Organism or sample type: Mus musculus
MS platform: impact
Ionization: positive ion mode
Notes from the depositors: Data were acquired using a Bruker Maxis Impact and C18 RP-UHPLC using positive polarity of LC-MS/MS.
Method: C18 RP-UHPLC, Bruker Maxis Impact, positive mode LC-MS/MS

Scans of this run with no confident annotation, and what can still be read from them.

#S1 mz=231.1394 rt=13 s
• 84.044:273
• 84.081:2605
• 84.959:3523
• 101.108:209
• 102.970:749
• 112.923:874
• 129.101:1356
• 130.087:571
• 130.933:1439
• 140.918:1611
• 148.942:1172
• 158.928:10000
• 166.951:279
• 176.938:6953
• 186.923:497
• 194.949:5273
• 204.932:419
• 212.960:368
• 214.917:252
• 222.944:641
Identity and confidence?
No annotation.

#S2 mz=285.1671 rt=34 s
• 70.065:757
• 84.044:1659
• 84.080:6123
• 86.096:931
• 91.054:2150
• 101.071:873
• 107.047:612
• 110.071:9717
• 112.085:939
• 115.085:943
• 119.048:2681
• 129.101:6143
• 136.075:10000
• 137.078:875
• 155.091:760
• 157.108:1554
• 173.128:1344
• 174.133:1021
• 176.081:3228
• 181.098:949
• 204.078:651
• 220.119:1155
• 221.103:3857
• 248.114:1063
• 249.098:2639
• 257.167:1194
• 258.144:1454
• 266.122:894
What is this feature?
Fragments with one fitting formula: 110.071 C5H8N3+, 101.071 C4H9N2O+, 91.054 C7H7+, 86.096 C5H12N+, 84.080 C5H10N+, 84.044 C4H6NO+, 70.065 C4H8N+. Often a marker: 110.071 (histidine immonium), 91.054 (benzyl or tropylium), 84.080 (lysine or pipecolate immonium); isomers are possible.

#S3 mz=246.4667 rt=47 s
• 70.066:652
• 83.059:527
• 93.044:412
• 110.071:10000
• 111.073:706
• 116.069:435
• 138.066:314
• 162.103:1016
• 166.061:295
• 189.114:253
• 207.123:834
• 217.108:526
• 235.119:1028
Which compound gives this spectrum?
No confident match or formula.

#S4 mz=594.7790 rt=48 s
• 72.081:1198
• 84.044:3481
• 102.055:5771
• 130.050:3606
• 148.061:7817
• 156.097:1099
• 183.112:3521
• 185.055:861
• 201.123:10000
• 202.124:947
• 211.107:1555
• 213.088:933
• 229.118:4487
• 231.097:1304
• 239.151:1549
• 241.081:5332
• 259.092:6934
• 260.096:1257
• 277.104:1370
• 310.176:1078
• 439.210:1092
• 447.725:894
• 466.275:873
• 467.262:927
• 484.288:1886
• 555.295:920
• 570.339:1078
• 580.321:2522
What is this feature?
Fragments with one fitting formula: 130.050 C5H8NO3+, 102.055 C4H8NO2+, 84.044 C4H6NO+, 72.081 C4H10N+. Often a marker: 84.044 (glutamate or glutamine fragment); isomers are possible.

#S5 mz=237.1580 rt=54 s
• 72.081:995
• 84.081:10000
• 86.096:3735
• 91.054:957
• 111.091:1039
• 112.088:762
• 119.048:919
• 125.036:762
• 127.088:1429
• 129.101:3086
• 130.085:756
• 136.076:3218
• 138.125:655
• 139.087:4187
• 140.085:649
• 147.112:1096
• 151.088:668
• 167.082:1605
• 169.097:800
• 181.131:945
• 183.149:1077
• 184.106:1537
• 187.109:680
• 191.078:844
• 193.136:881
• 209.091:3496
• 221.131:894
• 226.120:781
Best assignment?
Fragments with one fitting formula: 147.112 C6H15N2O2+, 91.054 C7H7+, 86.096 C5H12N+, 84.081 C5H10N+, 72.081 C4H10N+. Often a marker: 86.096 (leucine or isoleucine immonium), 84.081 (lysine or pipecolate immonium); isomers are possible.

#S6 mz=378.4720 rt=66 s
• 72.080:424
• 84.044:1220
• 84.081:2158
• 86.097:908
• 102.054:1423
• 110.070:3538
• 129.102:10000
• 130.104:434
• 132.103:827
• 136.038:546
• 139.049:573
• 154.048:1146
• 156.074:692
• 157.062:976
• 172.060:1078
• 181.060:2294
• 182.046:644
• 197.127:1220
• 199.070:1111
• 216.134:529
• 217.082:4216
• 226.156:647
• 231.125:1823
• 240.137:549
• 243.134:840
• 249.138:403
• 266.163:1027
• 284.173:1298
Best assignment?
Fragments with one fitting formula: 132.103 C6H14NO2+, 102.054 C4H8NO2+, 86.097 C5H12N+, 84.081 C5H10N+, 84.044 C4H6NO+. Often a marker: 84.081 (lysine or pipecolate immonium); isomers are possible.

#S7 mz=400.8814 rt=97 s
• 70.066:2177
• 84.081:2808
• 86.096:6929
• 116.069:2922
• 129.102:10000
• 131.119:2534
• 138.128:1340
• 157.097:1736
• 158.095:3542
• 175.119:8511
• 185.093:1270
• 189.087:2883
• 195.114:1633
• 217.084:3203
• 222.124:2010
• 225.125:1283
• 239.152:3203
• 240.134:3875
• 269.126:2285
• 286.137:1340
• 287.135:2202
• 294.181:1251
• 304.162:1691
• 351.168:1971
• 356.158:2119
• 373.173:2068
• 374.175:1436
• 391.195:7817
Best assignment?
Fragments with one fitting formula: 138.128 C9H16N+, 131.119 C6H15N2O+, 86.096 C5H12N+, 84.081 C5H10N+, 70.066 C4H8N+. Often a marker: 86.096 (leucine or isoleucine immonium), 84.081 (lysine or pipecolate immonium), 70.066 (proline immonium); isomers are possible.

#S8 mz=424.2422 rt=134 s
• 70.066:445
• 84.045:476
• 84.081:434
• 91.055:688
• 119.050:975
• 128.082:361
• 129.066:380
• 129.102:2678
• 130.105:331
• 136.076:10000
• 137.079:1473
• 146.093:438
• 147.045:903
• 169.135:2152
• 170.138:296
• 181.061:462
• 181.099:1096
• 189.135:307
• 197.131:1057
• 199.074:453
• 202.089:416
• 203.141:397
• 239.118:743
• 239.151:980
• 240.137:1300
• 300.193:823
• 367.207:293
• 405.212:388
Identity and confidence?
Fragments with one fitting formula: 169.135 C9H17N2O+, 136.076 C8H10NO+. Often a marker: 136.076 (tyrosine immonium); isomers are possible.

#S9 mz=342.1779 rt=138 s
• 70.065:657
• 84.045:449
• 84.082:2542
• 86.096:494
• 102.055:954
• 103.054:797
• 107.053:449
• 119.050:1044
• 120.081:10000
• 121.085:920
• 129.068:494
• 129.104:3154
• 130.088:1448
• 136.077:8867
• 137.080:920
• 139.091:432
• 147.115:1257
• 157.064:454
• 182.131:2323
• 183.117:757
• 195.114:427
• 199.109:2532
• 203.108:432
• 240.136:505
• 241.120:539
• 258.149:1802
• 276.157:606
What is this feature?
Fragments with one fitting formula: 136.077 C8H10NO+, 103.054 C8H7+, 102.055 C4H8NO2+, 70.065 C4H8N+. Often a marker: 136.077 (tyrosine immonium); isomers are possible.

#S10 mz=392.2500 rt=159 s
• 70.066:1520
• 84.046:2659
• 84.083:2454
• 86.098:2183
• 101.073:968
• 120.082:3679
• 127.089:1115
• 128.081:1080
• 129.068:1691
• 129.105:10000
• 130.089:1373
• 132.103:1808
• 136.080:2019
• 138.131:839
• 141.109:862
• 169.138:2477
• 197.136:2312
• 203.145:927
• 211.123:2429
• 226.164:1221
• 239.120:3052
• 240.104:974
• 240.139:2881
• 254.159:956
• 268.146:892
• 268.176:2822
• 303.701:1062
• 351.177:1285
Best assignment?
Fragments with one fitting formula: 132.103 C6H14NO2+, 70.066 C4H8N+. Often a marker: 70.066 (proline immonium); isomers are possible.

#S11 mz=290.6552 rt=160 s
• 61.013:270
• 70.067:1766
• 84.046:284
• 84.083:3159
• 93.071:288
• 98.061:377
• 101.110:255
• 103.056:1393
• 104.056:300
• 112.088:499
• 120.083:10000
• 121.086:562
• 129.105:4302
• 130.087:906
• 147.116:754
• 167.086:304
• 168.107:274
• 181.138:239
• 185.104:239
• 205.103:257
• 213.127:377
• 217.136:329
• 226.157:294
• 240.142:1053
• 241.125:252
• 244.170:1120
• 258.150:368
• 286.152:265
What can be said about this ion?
Unknown.

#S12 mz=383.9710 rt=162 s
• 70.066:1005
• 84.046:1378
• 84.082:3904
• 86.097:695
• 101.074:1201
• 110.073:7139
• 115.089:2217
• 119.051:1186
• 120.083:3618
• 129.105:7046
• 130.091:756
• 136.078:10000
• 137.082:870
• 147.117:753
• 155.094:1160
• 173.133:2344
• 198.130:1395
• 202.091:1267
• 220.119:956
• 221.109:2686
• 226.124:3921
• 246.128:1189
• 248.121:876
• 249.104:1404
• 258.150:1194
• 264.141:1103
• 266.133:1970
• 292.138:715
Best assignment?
Fragments with one fitting formula: 173.133 C13H17+, 147.117 C11H15+, 86.097 C5H12N+, 70.066 C4H8N+.

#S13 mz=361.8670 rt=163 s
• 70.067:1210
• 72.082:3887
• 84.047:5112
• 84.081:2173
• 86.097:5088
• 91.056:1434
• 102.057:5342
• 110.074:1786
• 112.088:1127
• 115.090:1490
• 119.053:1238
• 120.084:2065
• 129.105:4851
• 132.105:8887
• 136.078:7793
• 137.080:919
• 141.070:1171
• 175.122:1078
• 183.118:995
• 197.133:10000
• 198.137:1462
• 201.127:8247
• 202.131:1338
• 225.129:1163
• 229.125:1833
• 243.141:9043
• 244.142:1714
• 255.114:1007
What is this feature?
Fragments with one fitting formula: 141.070 C11H9+, 86.097 C5H12N+, 84.081 C5H10N+. Often a marker: 86.097 (leucine or isoleucine immonium), 84.081 (lysine or pipecolate immonium); isomers are possible.

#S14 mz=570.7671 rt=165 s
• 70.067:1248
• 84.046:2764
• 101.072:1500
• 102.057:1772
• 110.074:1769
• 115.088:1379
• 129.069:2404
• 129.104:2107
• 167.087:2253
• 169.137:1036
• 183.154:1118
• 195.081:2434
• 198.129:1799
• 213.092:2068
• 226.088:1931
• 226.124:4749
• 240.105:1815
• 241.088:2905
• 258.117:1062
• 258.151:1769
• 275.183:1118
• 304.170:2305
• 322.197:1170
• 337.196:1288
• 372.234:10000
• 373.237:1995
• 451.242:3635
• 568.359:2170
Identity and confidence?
Fragments with one fitting formula: 129.069 C10H9+.

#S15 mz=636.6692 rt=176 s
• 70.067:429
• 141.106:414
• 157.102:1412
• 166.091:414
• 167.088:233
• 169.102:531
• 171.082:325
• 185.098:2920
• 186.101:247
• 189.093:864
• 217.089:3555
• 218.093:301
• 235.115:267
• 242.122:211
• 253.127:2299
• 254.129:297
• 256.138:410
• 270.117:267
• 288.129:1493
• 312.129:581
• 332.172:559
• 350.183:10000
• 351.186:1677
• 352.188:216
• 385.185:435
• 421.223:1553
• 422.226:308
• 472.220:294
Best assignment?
Fragments with one fitting formula: 169.102 C13H13+, 157.102 C12H13+.

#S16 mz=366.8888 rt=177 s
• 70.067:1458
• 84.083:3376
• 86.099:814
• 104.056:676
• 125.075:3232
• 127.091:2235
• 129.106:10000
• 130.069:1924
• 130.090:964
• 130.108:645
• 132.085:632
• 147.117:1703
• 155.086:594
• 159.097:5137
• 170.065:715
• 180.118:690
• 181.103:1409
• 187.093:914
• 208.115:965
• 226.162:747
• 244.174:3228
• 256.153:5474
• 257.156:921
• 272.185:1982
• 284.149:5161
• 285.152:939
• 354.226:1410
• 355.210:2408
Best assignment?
Fragments with one fitting formula: 155.086 C12H11+, 147.117 C11H15+.

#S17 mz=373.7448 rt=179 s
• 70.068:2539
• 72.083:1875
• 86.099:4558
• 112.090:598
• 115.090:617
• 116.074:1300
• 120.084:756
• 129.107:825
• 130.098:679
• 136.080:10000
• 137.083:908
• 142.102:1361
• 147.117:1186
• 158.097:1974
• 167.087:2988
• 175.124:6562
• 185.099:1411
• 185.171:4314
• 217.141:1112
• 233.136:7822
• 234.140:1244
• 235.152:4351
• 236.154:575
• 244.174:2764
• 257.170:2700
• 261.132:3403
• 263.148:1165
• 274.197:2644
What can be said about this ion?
Fragments with one fitting formula: 158.097 C11H12N+, 147.117 C11H15+.

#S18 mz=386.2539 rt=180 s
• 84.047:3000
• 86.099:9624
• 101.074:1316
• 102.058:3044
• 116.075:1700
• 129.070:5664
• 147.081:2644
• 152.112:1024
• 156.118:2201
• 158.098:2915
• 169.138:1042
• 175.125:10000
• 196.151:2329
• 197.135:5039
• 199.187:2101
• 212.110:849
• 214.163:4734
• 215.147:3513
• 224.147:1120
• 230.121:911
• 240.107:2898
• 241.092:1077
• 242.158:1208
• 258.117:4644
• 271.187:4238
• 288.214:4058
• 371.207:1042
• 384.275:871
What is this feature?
Fragments with one fitting formula: 158.098 C11H12N+, 129.070 C10H9+.

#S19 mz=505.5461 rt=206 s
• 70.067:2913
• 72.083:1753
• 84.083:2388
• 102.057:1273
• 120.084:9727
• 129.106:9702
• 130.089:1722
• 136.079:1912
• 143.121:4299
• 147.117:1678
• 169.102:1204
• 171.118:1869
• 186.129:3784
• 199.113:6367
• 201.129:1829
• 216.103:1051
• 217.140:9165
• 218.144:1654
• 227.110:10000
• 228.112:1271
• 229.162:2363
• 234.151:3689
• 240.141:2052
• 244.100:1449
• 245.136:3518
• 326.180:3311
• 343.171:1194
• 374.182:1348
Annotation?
Fragments with one fitting formula: 171.118 C13H15+, 169.102 C13H13+, 147.117 C11H15+.
